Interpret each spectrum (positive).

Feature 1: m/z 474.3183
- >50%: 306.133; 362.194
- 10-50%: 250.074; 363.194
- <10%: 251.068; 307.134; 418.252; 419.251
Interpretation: Tentative composition C28H45NO3P+. This scan alone may not settle the call. Estimated probability 0.67. Elutes at 9.6 min.
Candidates for C28H44NO3P [M+H]+, with the chance of each: CC(C)(C)c1ccc(OP(N)(=O)Oc2ccc(C(C)(C)C)cc2C(C)(C)C)c(C(C)(C)C)c1 (in silico) 11% | not listed 89%
Assigned peaks: 362.194 = C20H29NO3P+ | 418.252 = C24H37NO3P+

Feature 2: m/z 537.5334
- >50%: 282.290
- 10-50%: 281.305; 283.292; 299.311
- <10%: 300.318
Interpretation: Tentative composition C34H69N2O2+. Elutes at 11.7 min.

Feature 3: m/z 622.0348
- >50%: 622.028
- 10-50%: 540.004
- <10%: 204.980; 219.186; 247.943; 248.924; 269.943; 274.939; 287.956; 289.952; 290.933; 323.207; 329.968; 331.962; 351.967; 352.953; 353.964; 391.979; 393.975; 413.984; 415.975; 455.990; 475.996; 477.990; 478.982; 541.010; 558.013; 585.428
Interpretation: Reads as inorganic or metal-containing ion. This scan alone may not settle the call. Estimated probability 0.53. Elutes at 10.3 min.

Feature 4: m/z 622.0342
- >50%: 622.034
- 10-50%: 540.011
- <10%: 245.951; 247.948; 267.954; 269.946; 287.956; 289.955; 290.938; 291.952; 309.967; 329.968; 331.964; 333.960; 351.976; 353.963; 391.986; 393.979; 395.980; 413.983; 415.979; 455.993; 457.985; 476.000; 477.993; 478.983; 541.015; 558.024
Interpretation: Reads as inorganic or metal-containing ion. Estimated probability 0.80. Elutes at 14.0 min.

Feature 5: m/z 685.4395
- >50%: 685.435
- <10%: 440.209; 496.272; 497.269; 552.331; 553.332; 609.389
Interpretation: Tentative composition C42H63NaO4P+. Another ion of the same compound would help confirm this. Elutes at 12.3 min.

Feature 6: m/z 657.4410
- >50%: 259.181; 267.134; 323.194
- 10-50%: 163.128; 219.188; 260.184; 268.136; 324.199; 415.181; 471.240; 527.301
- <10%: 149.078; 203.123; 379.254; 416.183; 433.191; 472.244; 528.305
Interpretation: Tentative composition C39H61O8+. This scan alone may not settle the call. Some main peaks are unassigned, so the spectrum may be mixed. Elutes at 9.0 min.

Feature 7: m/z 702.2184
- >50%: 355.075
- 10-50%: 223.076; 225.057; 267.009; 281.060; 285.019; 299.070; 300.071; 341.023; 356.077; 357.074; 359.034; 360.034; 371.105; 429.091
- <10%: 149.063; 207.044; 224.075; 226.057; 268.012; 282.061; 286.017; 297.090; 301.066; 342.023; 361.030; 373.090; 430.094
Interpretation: Reads as siloxane background ion. This scan alone may not settle the call. Estimated probability 0.91. Elutes at 10.8 min.

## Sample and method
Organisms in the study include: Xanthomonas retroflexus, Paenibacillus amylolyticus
MS platform: microTOF LC
Medium: 50% tryptic soy agar
Time: 24 h
Extract: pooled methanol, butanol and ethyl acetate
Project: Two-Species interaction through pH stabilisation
Tags: Metabolomics, Bacteria
Repository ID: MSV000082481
